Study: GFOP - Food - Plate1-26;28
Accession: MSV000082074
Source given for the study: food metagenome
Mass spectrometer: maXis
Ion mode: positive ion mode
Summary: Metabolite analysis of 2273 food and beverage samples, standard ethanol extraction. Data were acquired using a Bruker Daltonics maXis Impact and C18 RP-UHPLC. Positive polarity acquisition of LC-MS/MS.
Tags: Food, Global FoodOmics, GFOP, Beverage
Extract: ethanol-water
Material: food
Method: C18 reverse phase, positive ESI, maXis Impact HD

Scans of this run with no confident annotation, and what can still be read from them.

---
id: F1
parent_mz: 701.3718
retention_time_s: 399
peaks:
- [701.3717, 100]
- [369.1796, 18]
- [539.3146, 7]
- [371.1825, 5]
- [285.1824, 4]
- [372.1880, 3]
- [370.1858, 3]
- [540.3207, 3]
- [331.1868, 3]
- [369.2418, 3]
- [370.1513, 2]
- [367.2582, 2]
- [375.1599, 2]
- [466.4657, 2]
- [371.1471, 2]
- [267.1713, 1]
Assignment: Ion formula probably C33H58NaO14+. This scan alone may not settle the call.

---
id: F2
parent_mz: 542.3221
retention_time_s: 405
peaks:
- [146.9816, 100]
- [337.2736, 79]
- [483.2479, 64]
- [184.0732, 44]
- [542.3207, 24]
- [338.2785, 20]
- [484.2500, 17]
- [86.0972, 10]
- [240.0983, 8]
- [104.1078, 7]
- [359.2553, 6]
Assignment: Likely formula C26H50NO7P ([M+Na]+, ion C26H50NNaO7P+). Likely class: Glycerophospholipids. Estimated probability 0.99.

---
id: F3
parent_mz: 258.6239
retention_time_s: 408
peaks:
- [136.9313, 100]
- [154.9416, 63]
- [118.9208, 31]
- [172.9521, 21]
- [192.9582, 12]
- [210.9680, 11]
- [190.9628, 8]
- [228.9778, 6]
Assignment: Reads as inorganic or metal-containing ion. Estimated probability 0.80.

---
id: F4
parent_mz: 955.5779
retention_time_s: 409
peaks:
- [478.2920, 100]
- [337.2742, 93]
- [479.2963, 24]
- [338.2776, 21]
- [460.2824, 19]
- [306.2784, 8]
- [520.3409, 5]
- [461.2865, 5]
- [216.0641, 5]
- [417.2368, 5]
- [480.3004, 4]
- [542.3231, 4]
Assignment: Ion formula probably C46H89N2O14P2+. Likely class: Glycerophospholipids. Estimated probability 0.82.

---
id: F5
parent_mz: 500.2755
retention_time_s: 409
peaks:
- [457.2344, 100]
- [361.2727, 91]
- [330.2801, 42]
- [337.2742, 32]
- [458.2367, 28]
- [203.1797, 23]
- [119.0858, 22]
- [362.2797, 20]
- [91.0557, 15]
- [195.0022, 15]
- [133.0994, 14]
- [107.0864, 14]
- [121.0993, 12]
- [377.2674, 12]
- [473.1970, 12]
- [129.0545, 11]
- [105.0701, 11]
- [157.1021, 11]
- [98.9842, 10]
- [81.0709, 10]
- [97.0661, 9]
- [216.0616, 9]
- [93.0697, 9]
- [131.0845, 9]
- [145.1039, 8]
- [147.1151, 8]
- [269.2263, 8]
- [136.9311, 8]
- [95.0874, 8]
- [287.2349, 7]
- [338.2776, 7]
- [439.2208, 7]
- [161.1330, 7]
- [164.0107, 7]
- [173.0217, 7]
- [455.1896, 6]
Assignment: Likely formula C23H44NO7P ([M+Na]+, ion C23H44NNaO7P+). Likely class: Glycerophospholipids. This scan alone may not settle the call. Estimated probability 0.85.

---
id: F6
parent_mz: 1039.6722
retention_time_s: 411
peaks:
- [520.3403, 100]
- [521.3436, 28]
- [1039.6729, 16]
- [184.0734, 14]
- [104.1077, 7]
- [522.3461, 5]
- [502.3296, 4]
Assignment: Ion formula probably C52H101N2O14P2+. Much of the strong signal is not assigned to this ion.

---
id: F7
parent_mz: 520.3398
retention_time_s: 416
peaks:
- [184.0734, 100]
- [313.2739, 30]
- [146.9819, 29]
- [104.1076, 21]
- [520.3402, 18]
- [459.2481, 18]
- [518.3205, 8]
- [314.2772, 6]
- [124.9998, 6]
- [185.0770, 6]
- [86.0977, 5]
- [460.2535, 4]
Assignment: A weak lead: LPC 18:2, C26H50NO7P, [M+H]+. Estimated probability 0.54.

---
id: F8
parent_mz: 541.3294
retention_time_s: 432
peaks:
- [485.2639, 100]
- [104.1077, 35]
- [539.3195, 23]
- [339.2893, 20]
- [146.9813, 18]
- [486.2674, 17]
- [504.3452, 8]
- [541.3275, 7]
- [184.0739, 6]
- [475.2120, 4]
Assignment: Ion formula probably C29H50O7P+. Another ion of the same compound would help confirm this.

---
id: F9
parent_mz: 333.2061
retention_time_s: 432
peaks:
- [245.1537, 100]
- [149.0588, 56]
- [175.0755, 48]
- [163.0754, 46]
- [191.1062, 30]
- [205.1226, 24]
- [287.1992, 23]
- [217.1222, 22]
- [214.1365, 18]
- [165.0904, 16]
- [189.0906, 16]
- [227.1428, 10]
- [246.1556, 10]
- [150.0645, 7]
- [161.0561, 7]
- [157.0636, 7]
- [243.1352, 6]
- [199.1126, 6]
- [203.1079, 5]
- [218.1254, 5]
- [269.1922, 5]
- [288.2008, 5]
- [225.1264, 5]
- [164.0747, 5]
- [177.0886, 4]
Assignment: Tentatively Carnosic acid, CC(C)c1cc2c(c(O)c1O)C1(C(=O)O)CCCC(C)(C)C1CC2 (C20H28O4, [M+H]+). Likely class: Prenol lipids. Estimated probability 0.52.
Ranked candidates for C20H28O4 [M+H]+: 52% Carnosic acid, CC(C)c1cc2c(c(O)c1O)C1(C(=O)O)CCCC(C)(C)C1CC2; 9% CC(C)c1cc(O)c2c(c1O)CCC1C(C)(C)CCCC21C(=O)O; 9% CC(C)c1cc2c(c(O)c1O)C1(OC=O)CCCC(C)(C)C1CC2; 30% something else

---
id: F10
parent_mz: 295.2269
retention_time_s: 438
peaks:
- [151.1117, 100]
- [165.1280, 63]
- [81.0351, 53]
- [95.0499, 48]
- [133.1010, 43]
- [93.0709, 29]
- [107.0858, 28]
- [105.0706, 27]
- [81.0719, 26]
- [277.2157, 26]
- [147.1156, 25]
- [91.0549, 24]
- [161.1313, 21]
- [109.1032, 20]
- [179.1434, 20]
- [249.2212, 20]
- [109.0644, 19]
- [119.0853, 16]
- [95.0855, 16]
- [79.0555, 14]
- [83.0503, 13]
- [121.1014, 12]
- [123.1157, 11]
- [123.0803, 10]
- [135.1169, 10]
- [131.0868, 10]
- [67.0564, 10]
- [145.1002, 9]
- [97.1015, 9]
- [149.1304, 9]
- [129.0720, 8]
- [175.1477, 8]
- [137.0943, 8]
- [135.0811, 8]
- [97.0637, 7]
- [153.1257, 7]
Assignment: Likely the lipid FA 18:3;O (C18H30O3, [M+H]+). Estimated probability 0.70.

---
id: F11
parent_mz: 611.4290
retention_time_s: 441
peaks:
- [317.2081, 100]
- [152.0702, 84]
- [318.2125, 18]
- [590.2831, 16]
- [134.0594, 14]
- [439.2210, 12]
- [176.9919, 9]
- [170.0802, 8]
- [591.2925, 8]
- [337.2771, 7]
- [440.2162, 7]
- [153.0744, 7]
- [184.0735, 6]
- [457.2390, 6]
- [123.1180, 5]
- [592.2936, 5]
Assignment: The ion is C36H60NaO6+. Another ion of the same compound would help confirm this. Much of the strong signal is not assigned to this ion.

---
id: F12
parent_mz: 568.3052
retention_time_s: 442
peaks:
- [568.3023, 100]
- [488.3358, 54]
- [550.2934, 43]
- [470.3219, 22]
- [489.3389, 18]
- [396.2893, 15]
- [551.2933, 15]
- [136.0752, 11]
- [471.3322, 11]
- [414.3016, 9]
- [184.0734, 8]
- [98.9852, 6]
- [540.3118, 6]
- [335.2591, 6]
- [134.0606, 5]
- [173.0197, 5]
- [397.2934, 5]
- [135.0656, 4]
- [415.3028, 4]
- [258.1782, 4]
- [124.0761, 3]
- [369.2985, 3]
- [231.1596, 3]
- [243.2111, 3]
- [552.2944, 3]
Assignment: Candidate ion formulas, none certain: C24H52NNaO8PS+ 0.29. Losses from the precursor: CO to 540.3118. Fragments with one fitting formula: 135.0656 C5H11O4+, 124.0761 C7H10NO+.

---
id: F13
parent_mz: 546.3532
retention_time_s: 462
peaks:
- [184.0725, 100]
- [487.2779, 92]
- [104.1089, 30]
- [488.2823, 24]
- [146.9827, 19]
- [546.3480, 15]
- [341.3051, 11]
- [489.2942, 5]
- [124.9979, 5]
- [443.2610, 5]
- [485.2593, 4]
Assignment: The ion is C26H54NNaO7P+. This scan alone may not settle the call.

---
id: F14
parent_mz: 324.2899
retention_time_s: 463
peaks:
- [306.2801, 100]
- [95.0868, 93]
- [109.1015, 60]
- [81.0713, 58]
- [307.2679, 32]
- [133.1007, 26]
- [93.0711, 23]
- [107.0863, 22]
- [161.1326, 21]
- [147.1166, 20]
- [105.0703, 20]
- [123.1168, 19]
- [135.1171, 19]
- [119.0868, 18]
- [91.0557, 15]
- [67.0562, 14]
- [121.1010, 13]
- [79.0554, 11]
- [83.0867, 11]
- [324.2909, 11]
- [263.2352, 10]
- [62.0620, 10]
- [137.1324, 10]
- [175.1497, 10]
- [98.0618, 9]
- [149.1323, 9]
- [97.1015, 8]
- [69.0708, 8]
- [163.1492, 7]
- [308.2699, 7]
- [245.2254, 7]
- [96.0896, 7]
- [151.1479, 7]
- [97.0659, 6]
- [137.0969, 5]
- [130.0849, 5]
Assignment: Likely formula C20H37NO2 ([M+H]+, ion C20H38NO2+). Estimated probability 0.98.

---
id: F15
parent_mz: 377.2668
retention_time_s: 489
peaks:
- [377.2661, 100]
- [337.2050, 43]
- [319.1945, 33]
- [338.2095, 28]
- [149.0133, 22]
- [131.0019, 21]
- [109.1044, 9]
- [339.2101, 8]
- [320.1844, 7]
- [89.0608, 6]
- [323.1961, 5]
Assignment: Ion formula probably C21H38NaO4+. This scan alone may not settle the call. Much of the strong signal is not assigned to this ion.

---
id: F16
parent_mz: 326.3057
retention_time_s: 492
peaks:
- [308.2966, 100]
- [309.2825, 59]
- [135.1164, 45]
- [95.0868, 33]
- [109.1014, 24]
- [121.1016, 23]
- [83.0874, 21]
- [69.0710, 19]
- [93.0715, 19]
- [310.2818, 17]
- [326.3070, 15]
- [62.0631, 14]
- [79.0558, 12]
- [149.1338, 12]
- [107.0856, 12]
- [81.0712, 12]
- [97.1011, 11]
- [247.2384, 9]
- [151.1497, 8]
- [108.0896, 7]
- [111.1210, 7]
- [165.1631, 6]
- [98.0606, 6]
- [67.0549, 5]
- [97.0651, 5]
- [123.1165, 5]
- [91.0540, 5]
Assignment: Ion formula probably C20H40NO2+. This scan alone may not settle the call.
